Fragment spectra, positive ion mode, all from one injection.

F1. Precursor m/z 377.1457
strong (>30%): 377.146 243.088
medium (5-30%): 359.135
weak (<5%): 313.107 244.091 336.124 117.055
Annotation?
Likely Riboflavin, Cc1cc2nc3c(=O)[nH]c(=O)nc-3n(CC(O)C(O)C(O)CO)c2cc1C (C17H20N4O6, [M+H]+). Class: Pteridines and derivatives. Confidence 0.90. Retention 136 s.
Annotated peaks: 377.146: precursor; 359.135: C17H19N4O5+ (H2O lost)
Candidates for C17H20N4O6 [M+H]+, with the chance of each: Riboflavin, Cc1cc2nc3c(=O)[nH]c(=O)nc-3n(CC(O)C(O)C(O)CO)c2cc1C, p=0.90; not listed, p=0.10

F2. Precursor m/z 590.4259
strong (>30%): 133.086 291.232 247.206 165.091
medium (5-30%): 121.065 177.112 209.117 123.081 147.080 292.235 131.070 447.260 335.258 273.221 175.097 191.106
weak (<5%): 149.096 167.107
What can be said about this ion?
[M+NH4]+ of C31H56O9; a weak lead is CCCCCCCCCc1ccc(OCCOCCOCCOCCOCCOCCOCCOCCO)cc1 or something close to it. Confidence 0.52. Retention 460 s.
Annotated peaks: 447.260: C22H39O9+; 291.232: C19H31O2+; 273.221: C19H29O+; 247.206: C17H27O+; 209.117: C12H17O3+; 191.106: C12H15O2+; 175.097: C8H15O4+; 167.107: C10H15O2+; 165.091: C10H13O2+; 149.096: C10H13O+; 147.080: C10H11O+; 131.070: C6H11O3+; 121.065: C8H9O+
Candidates for C31H56O9 [M+NH4]+, with the chance of each: CCCCCCCCCc1ccc(OCCOCCOCCOCCOCCOCCOCCOCCO)cc1, p=0.32; CCCCCCC(C)(C)c1ccc(OCCOCCOCCOCCOCCOCCOCCOCCO)cc1, p=0.06; CCC(C)CCC(CC)c1ccc(OCCOCCOCCOCCOCCOCCOCCOCCO)cc1, p=0.04; CCCCC(CCCC)c1ccc(OCCOCCOCCOCCOCCOCCOCCOCCO)cc1, p=0.04; CCCCCC(C)(CC)c1ccc(OCCOCCOCCOCCOCCOCCOCCOCCO)cc1, p=0.03; not listed, p=0.51

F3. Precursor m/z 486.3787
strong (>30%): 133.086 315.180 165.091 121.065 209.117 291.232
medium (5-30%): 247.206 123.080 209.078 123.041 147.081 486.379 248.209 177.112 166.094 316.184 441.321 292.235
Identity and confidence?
Best ion formula, uncertain: C27H52NO6+. Confidence 0.51. Retention 463 s.
Annotated peaks: 486.379: precursor; 441.321: C25H45O6+ (C2H7N lost); 315.180: C16H27O6+; 247.206: C17H27O+; 209.117: C12H17O3+; 165.091: C10H13O2+; 147.081: C10H11O+; 121.065: C8H9O+

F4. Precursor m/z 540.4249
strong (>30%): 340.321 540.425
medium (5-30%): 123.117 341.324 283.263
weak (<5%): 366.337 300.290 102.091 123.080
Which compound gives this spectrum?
C31H58NO6+; most likely C31H57NO6 as [M+H]+. No structure assigned. Confidence 0.81. Retention 455 s.
Annotated peaks: 540.425: precursor; 366.337: C23H44NO2+; 340.321: C21H42NO2+; 283.263: C18H35O2+; 123.117: C9H15+
Candidates for C31H57NO6 [M+H]+, with the chance of each: CCCCCCCCCCCCCCCC(=O)OCCN1C(C)(C)CC(OC(=O)CCC(=O)O)CC1(C)C (in silico), p=0.23; not listed, p=0.77

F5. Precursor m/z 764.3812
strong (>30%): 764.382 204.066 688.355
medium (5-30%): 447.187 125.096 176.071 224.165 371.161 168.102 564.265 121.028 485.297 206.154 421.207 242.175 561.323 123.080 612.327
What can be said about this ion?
By mass alone: 125.096 C8H13O+. Retention 421 s.

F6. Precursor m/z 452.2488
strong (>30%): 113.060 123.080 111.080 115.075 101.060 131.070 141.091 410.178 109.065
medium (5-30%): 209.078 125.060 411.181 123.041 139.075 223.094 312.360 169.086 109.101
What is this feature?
Best ion formula, uncertain: C20H38NO10+. Confidence 0.55. Retention 388 s.
Annotated peaks: 169.086: C9H13O3+; 141.091: C8H13O2+; 139.075: C8H11O2+; 131.070: C6H11O3+; 125.060: C7H9O2+; 115.075: C6H11O2+; 113.060: C6H9O2+; 111.080: C7H11O+; 109.101: C8H13+; 109.065: C7H9O+; 101.060: C5H9O2+

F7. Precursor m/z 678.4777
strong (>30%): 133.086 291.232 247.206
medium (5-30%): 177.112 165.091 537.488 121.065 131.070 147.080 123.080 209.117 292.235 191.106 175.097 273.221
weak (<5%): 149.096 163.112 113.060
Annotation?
[M+NH4]+ of C35H64O11; a weak lead is CCCCCCCCCc1ccc(OCCOCCOCCOCCOCCOCCOCCOCCOCCOCCO)cc1 or something close to it. Class: Phenol ethers. Confidence 0.52. Retention 458 s.
Annotated peaks: 537.488: C34H65O4+; 291.232: C19H31O2+; 273.221: C19H29O+; 247.206: C17H27O+; 209.117: C12H17O3+; 191.106: C12H15O2+; 177.112: C8H17O4+; 175.097: C8H15O4+; 165.091: C10H13O2+; 163.112: C11H15O+; 149.096: C10H13O+; 147.080: C10H11O+; 133.086: C6H13O3+; 131.070: C6H11O3+; 121.065: C8H9O+; 113.060: C6H9O2+
Candidates for C35H64O11 [M+NH4]+, with the chance of each: CCCCCCCCCc1ccc(OCCOCCOCCOCCOCCOCCOCCOCCOCCOCCO)cc1, p=0.20; CCCCCC(C)(CC)c1ccc(OCCOCCOCCOCCOCCOCCOCCOCCOCCOCCO)cc1, p=0.03; not listed, p=0.77

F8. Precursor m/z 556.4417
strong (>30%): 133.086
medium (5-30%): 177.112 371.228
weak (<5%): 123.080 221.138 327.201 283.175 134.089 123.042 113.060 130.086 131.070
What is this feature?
[M+NH4]+ of C28H58O9; a weak lead is Octaethylene glycol monododecyl ether, CCCCCCCCCCCCOCCOCCOCCOCCOCCOCCOCCOCCO or something close to it. Confidence 0.67. Retention 466 s.
Annotated peaks: 371.228: C16H35O9+; 221.138: C10H21O5+; 177.112: C8H17O4+; 133.086: C6H13O3+
Candidates for C28H58O9 [M+NH4]+, with the chance of each: Octaethylene glycol monododecyl ether, CCCCCCCCCCCCOCCOCCOCCOCCOCCOCCOCCOCCO, p=0.67; not listed, p=0.33

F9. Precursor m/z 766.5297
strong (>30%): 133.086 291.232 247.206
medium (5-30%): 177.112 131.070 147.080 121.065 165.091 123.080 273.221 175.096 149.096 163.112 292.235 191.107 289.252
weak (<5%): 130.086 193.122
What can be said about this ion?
[M+NH4]+ of C39H72O13; a weak lead is CCCCCCCCCc1ccc(OCCOCCOCCOCCOCCOCCOCCOCCOCCOCCOCCOCCO)cc1 or something close to it. Confidence 0.52. Retention 457 s.
Annotated peaks: 291.232: C19H31O2+; 289.252: C20H33O+; 273.221: C19H29O+; 247.206: C17H27O+; 193.122: C12H17O2+; 191.107: C12H15O2+; 177.112: C8H17O4+; 175.096: C8H15O4+; 165.091: C10H13O2+; 163.112: C11H15O+; 149.096: C10H13O+; 147.080: C10H11O+; 133.086: C6H13O3+; 131.070: C6H11O3+; 121.065: C8H9O+
Candidates for C39H72O13 [M+NH4]+, with the chance of each: CCCCCCCCCc1ccc(OCCOCCOCCOCCOCCOCCOCCOCCOCCOCCOCCOCCO)cc1, p=0.36; CCC(C)CCC(CC)c1ccc(OCCOCCOCCOCCOCCOCCOCCOCCOCCOCCOCCOCCO)cc1, p=0.04; CCCCCCC(C)(C)c1ccc(OCCOCCOCCOCCOCCOCCOCCOCCOCCOCCOCCOCCO)cc1, p=0.03; not listed, p=0.57

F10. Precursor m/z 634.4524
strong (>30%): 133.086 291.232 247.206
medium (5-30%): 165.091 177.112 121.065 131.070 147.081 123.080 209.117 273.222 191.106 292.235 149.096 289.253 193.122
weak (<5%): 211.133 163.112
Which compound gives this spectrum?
Tentatively Nonoxynol-9, CCCCCCCCCc1ccc(OCCOCCOCCOCCOCCOCCOCCOCCOCCO)cc1 (C33H60O10, [M+NH4]+). Confidence 0.65. Retention 459 s.
Annotated peaks: 291.232: C19H31O2+; 289.253: C20H33O+; 273.222: C19H29O+; 247.206: C17H27O+; 211.133: C12H19O3+; 209.117: C12H17O3+; 193.122: C12H17O2+; 191.106: C12H15O2+; 177.112: C8H17O4+; 165.091: C10H13O2+; 163.112: C11H15O+; 149.096: C10H13O+; 147.081: C10H11O+; 133.086: C6H13O3+; 131.070: C6H11O3+; 121.065: C8H9O+
Candidates for C33H60O10 [M+NH4]+, with the chance of each: Nonoxynol-9, CCCCCCCCCc1ccc(OCCOCCOCCOCCOCCOCCOCCOCCOCCO)cc1, p=0.65; CCC(C)CC(C)(CC)c1ccc(OCCOCCOCCOCCOCCOCCOCCOCCOCCO)cc1, p=0.06; CCC(C)CCC(CC)c1ccc(OCCOCCOCCOCCOCCOCCOCCOCCOCCO)cc1, p=0.05; CCCCCCC(C)(C)c1ccc(OCCOCCOCCOCCOCCOCCOCCOCCOCCO)cc1, p=0.04; not listed, p=0.20

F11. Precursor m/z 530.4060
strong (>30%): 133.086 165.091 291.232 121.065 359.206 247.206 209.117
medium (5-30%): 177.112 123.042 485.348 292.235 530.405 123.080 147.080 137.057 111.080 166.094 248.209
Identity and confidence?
Candidate ion formulas, none certain: C29H56NO7+ (score 0.42, explains 79%). Precursor loses C2H7N to 485.348. By mass alone: 121.065 C8H9O+. Retention 463 s.

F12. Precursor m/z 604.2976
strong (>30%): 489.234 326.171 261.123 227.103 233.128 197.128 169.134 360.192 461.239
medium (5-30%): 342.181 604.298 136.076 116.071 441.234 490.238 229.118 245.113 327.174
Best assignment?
Likely beta-casochemotide-1, CC(C)C(NC(=O)C1CCCN1C(=O)C(N)Cc1ccc(O)cc1)C(=O)NC(CCC(=O)O)C(=O)N1CCCC1C(=O)O or a close isomer (C29H41N5O9, [M+H]+). Confidence 0.74. Retention 137 s.
Annotated peaks: 604.298: precursor; 489.234: C24H33N4O7+; 461.239: C23H33N4O6+; 441.234: C20H33N4O7+; 360.192: C19H26N3O4+; 342.181: C19H24N3O3+; 326.171: C15H24N3O5+; 261.123: C14H17N2O3+; 245.113: C10H17N2O5+; 233.128: C13H17N2O2+; 229.118: C10H17N2O4+; 227.103: C10H15N2O4+; 197.128: C10H17N2O2+; 169.134: C9H17N2O+; 136.076: C8H10NO+; 116.071: C5H10NO2+
Candidates for C29H41N5O9 [M+H]+, with the chance of each: beta-casochemotide-1, CC(C)C(NC(=O)C1CCCN1C(=O)C(N)Cc1ccc(O)cc1)C(=O)NC(CCC(=O)O)C(=O)N1CCCC1C(=O)O, p=0.74; not listed, p=0.26

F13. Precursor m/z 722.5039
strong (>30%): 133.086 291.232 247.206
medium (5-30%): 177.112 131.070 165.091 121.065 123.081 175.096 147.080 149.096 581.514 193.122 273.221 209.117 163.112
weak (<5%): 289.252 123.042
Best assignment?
[M+NH4]+ of C37H68O12; a weak lead is CCCCCCCCCc1ccc(OCCOCCOCCOCCOCCOCCOCCOCCOCCOCCOCCO)cc1 or something close to it. Confidence 0.53. Retention 458 s.
Annotated peaks: 581.514: C36H69O5+; 291.232: C19H31O2+; 289.252: C20H33O+; 273.221: C19H29O+; 247.206: C17H27O+; 209.117: C12H17O3+; 193.122: C12H17O2+; 177.112: C8H17O4+; 175.096: C8H15O4+; 165.091: C10H13O2+; 163.112: C11H15O+; 149.096: C10H13O+; 147.080: C10H11O+; 133.086: C6H13O3+; 131.070: C6H11O3+; 121.065: C8H9O+
Candidates for C37H68O12 [M+NH4]+, with the chance of each: CCCCCCCCCc1ccc(OCCOCCOCCOCCOCCOCCOCCOCCOCCOCCOCCO)cc1, p=0.39; CCCCCCC(C)(C)c1ccc(OCCOCCOCCOCCOCCOCCOCCOCCOCCOCCOCCO)cc1, p=0.05; CCC(C)CCC(CC)c1ccc(OCCOCCOCCOCCOCCOCCOCCOCCOCCOCCOCCO)cc1, p=0.05; CCCCCC(C)(CC)c1ccc(OCCOCCOCCOCCOCCOCCOCCOCCOCCOCCOCCO)cc1, p=0.04; not listed, p=0.47

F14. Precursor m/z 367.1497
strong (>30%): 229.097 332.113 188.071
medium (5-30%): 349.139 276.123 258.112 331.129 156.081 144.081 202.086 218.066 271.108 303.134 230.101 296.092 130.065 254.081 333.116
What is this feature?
Likely 1-beta-D-Glucopyranosyl-L-tryptophan, NC(Cc1cn(C2OC(CO)C(O)C(O)C2O)c2ccccc12)C(=O)O or a close isomer (C17H22N2O7, [M+H]+). Confidence 0.84. Retention 56 s.
Annotated peaks: 349.139: C17H21N2O6+ (H2O lost); 332.113: C17H18NO6+ (H2O + NH3 lost); 331.129: C17H19N2O5+ (2 H2O lost); 303.134: C16H19N2O4+ (CH2O2 + H2O lost); 296.092: C17H14NO4+ (H9NO3 lost); 276.123: C15H18NO4+ (C2H5NO3 lost); 271.108: C15H15N2O3+ (C2H8O4 lost); 258.112: C15H16NO3+; 254.081: C15H12NO3+; 229.097: C13H13N2O2+; 218.066: C8H12NO6+; 202.086: C12H12NO2+; 188.071: C11H10NO2+; 156.081: C11H10N+; 144.081: C10H10N+; 130.065: C9H8N+
Candidates for C17H22N2O7 [M+H]+, with the chance of each: Tryptophan 2-C-mannoside, NC(Cc1c(C2OC(CO)C(O)C(O)C2O)[nH]c2ccccc12)C(=O)O, p=0.30; 1-beta-D-Glucopyranosyl-L-tryptophan, NC(Cc1cn(C2OC(CO)C(O)C(O)C2O)c2ccccc12)C(=O)O, p=0.22; O=C(O)C1Cc2c([nH]c3ccccc23)C(C(O)C(O)C(O)C(O)CO)N1, p=0.03; not listed, p=0.45

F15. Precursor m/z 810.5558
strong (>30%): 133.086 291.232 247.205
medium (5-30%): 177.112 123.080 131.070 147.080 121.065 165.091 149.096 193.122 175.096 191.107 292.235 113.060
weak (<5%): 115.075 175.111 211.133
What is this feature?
[M+NH4]+ of C41H76O14; a weak lead is CCCCCCCCCc1ccc(OCCOCCOCCOCCOCCOCCOCCOCCOCCOCCOCCOCCOCCO)cc1 or something close to it. Confidence 0.52. Retention 457 s.
Annotated peaks: 291.232: C19H31O2+; 247.205: C17H27O+; 211.133: C12H19O3+; 193.122: C12H17O2+; 191.107: C12H15O2+; 177.112: C8H17O4+; 175.111: C12H15O+; 175.096: C8H15O4+; 165.091: C10H13O2+; 149.096: C10H13O+; 147.080: C10H11O+; 133.086: C6H13O3+; 131.070: C6H11O3+; 121.065: C8H9O+; 115.075: C6H11O2+; 113.060: C6H9O2+
Candidates for C41H76O14 [M+NH4]+, with the chance of each: CCCCCCCCCc1ccc(OCCOCCOCCOCCOCCOCCOCCOCCOCCOCCOCCOCCOCCO)cc1, p=0.38; CCC(C)CCC(CC)c1ccc(OCCOCCOCCOCCOCCOCCOCCOCCOCCOCCOCCOCCOCCO)cc1, p=0.06; CCCCCCC(C)(C)c1ccc(OCCOCCOCCOCCOCCOCCOCCOCCOCCOCCOCCOCCOCCO)cc1, p=0.05; CCCCCC(C)(CC)c1ccc(OCCOCCOCCOCCOCCOCCOCCOCCOCCOCCOCCOCCOCCO)cc1, p=0.04; not listed, p=0.47

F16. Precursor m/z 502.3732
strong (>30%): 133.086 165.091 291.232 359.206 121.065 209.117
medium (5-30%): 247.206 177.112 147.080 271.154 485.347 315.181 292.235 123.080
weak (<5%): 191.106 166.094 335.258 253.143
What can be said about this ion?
[M+NH4]+ of C27H48O7; a weak lead is CCCCCCCCCc1ccc(OCCOCCOCCOCCOCCOCCO)cc1 or something close to it. Confidence 0.51. Retention 462 s.
Annotated peaks: 485.347: C27H49O7+ (NH3 lost); 359.206: C18H31O7+; 315.181: C16H27O6+; 271.154: C14H23O5+; 247.206: C17H27O+; 209.117: C12H17O3+; 191.106: C12H15O2+; 165.091: C10H13O2+; 147.080: C10H11O+; 121.065: C8H9O+
Candidates for C27H48O7 [M+NH4]+, with the chance of each: CCCCCCCCCc1ccc(OCCOCCOCCOCCOCCOCCO)cc1, p=0.37; CCCCCCC(C)(C)c1ccc(OCCOCCOCCOCCOCCOCCO)cc1, p=0.29; CCC(C)CCC(CC)c1ccc(OCCOCCOCCOCCOCCOCCO)cc1, p=0.04; not listed, p=0.30

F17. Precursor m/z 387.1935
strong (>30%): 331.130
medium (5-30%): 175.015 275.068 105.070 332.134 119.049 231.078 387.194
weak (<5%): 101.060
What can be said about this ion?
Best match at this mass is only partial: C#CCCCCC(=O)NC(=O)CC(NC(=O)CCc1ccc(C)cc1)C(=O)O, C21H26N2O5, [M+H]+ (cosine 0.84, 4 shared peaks). Candidate ion formulas, none certain: C19H32O6P+ (score 0.33, explains 91%). Precursor loses C4H8 to 331.130. By mass alone: 105.070 C8H9+. Retention 384 s.

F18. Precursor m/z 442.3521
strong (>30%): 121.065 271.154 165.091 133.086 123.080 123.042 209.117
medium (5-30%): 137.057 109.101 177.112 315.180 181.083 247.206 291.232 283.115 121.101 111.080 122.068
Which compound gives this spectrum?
C25H48NO5+; most likely C25H44O5 as [M+NH4]+. No structure assigned. Confidence 0.76. Retention 464 s.
Annotated peaks: 271.154: C14H23O5+; 209.117: C12H17O3+; 165.091: C10H13O2+; 121.101: C9H13+; 121.065: C8H9O+; 111.080: C7H11O+; 109.101: C8H13+

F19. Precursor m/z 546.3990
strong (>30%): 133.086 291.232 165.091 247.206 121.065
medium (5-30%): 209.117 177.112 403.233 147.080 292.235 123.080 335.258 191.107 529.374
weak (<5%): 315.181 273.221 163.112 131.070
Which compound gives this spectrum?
[M+NH4]+ of C29H52O8; a weak lead is CCCCCCCCCc1ccc(OCCOCCOCCOCCOCCOCCOCCO)cc1 or something close to it. Confidence 0.51. Retention 461 s.
Annotated peaks: 529.374: C29H53O8+ (NH3 lost); 403.233: C20H35O8+; 315.181: C16H27O6+; 291.232: C19H31O2+; 273.221: C19H29O+; 247.206: C17H27O+; 209.117: C12H17O3+; 191.107: C12H15O2+; 165.091: C10H13O2+; 163.112: C11H15O+; 147.080: C10H11O+; 131.070: C6H11O3+; 121.065: C8H9O+
Candidates for C29H52O8 [M+NH4]+, with the chance of each: CCCCCCCCCc1ccc(OCCOCCOCCOCCOCCOCCOCCO)cc1, p=0.21; CCCCCCC(C)(C)c1ccc(OCCOCCOCCOCCOCCOCCOCCO)cc1, p=0.17; not listed, p=0.62

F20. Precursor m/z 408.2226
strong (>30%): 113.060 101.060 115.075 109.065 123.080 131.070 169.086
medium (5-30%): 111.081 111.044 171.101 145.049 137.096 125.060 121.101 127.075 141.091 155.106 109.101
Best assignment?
C18H34NO9+; most likely C18H30O9 as [M+NH4]+. No structure assigned. Confidence 0.76. Retention 279 s.
Annotated peaks: 171.101: C9H15O3+; 169.086: C9H13O3+; 155.106: C9H15O2+; 145.049: C6H9O4+; 141.091: C8H13O2+; 137.096: C9H13O+; 131.070: C6H11O3+; 127.075: C7H11O2+; 125.060: C7H9O2+; 121.101: C9H13+; 115.075: C6H11O2+; 113.060: C6H9O2+; 111.081: C7H11O+; 111.044: C6H7O2+; 109.101: C8H13+; 109.065: C7H9O+; 101.060: C5H9O2+

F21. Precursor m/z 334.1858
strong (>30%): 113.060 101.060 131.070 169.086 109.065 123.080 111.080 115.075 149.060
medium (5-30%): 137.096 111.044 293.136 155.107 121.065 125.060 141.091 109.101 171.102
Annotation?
C15H28NO7+; most likely C15H24O7 as [M+NH4]+. No structure assigned. Confidence 0.87. Retention 264 s.
Annotated peaks: 171.102: C9H15O3+; 169.086: C9H13O3+; 155.107: C9H15O2+; 149.060: C9H9O2+; 141.091: C8H13O2+; 137.096: C9H13O+; 131.070: C6H11O3+; 125.060: C7H9O2+; 121.065: C8H9O+; 115.075: C6H11O2+; 113.060: C6H9O2+; 111.080: C7H11O+; 111.044: C6H7O2+; 109.101: C8H13+; 109.065: C7H9O+; 101.060: C5H9O2+

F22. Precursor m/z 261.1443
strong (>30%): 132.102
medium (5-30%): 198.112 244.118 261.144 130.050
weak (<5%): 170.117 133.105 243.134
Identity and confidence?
[M+H]+ of C11H20N2O5; a weak lead is gamma-Glutamylleucine, CC(C)CC(NC(=O)CCC(N)C(=O)O)C(=O)O or something close to it. Confidence 0.67. Retention 59 s.
Annotated peaks: 261.144: precursor; 244.118: C11H18NO5+ (NH3 lost); 198.112: C10H16NO3+ (CH5NO2 lost); 132.102: C6H14NO2+; 130.050: C5H8NO3+
Candidates for C11H20N2O5 [M+H]+, with the chance of each: gamma-Glutamylleucine, CC(C)CC(NC(=O)CCC(N)C(=O)O)C(=O)O, p=0.67; gamma-Glu-Ile, CCC(C)C(NC(=O)CCC(N)C(=O)O)C(=O)O, p=0.09; not listed, p=0.24

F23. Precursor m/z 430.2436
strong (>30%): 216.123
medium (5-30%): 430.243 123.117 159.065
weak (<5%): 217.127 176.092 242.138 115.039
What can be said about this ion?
Likely COC(=O)CCC(=O)OCCN1C(C)(C)CC(OC(=O)CCC(=O)OC)CC1(C)C (C21H35NO8, [M+H]+). Class: Carboxylic acids and derivatives. Confidence 0.78. Retention 181 s.
Annotated peaks: 430.243: precursor; 216.123: C10H18NO4+; 176.092: C7H14NO4+; 159.065: C7H11O4+ (piece *CCOC(=O)CCC(=O)OC); 123.117: C9H15+
Candidates for C21H35NO8 [M+H]+, with the chance of each: COC(=O)CCC(=O)OCCN1C(C)(C)CC(OC(=O)CCC(=O)OC)CC1(C)C, p=0.78; not listed, p=0.22

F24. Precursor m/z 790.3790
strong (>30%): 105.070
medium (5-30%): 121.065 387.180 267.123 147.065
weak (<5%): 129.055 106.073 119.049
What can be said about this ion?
Best ion formula, uncertain: C44H56NO12+. Another ion of the same compound would help confirm this. Confidence 0.75. Retention 351 s.
Annotated peaks: 387.180: C22H27O6+; 267.123: C14H19O5+; 147.065: C6H11O4+; 129.055: C6H9O3+; 121.065: C8H9O+; 105.070: C8H9+

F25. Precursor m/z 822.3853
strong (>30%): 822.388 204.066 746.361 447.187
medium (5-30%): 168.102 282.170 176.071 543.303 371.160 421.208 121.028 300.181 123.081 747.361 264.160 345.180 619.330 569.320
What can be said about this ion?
No confident match or formula. Retention 425 s.

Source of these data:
Organism or sample type: Streptomyces sp.
Mass spectrometer: Q Exactive
Study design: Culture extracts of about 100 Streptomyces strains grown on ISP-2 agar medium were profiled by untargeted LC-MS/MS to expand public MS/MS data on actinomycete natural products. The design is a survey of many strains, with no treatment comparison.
This injection: extract: methanol; method: C18 reversed phase, positive mode DDA, Q Exactive; medium: ISP-2 agar; time: 14 days; material: culture extract
Title: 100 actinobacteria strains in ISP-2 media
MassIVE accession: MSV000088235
